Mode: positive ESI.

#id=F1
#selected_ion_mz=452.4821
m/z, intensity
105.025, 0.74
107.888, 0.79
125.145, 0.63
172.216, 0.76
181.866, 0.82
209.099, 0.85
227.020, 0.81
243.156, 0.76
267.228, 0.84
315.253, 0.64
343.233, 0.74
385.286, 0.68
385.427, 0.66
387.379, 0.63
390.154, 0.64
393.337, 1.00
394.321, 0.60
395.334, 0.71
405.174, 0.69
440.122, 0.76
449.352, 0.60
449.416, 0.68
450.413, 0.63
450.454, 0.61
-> Tentative composition C30H62NO+. This scan alone may not settle the call. Some main peaks are unassigned, so the spectrum may be mixed. Retention time: 12.3 min.

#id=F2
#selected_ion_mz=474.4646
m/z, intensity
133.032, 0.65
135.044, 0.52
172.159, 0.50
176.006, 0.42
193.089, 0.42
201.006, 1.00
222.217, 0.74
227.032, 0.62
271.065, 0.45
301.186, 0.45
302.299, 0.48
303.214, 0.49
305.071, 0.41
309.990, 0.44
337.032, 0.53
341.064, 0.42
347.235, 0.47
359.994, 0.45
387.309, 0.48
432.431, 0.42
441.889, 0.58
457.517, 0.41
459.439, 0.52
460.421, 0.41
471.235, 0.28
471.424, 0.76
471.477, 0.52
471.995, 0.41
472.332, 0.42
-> Tentative composition C30H61NNaO+. Another ion of the same compound would help confirm this. Some main peaks are unassigned, so the spectrum may be mixed. Retention time: 12.3 min.

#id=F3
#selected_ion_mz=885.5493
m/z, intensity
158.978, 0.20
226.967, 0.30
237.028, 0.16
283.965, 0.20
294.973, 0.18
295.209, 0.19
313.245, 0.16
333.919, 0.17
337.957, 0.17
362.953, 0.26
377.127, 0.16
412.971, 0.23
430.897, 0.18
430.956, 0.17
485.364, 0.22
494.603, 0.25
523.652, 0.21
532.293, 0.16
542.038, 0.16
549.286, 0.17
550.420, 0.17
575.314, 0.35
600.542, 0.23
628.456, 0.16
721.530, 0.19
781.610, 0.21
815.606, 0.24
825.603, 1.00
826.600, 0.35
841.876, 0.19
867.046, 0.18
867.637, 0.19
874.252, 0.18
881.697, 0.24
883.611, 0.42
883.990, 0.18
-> Tentative composition C55H73N4O6+. Another ion of the same compound would help confirm this. Retention time: 12.3 min.

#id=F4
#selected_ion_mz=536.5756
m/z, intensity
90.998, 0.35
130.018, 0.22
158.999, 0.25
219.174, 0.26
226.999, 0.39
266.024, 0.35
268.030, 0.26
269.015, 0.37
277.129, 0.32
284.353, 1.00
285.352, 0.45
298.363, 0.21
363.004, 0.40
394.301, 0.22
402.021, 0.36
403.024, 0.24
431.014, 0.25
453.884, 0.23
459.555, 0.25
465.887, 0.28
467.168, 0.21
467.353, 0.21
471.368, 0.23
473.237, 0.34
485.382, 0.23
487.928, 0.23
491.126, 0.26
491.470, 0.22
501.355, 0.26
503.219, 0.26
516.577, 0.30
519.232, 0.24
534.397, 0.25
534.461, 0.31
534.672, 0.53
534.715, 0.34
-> Tentative composition C36H74NO+. This scan alone may not settle the call. Retention time: 12.4 min.

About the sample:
Sample origin: Cyanobacteria
Mass spectrometer: maXis
Preparation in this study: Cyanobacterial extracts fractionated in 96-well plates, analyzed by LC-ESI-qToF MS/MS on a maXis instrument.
This injection: method: LC-ESI-qToF MS/MS, maXis
Study: Cyanobacteria
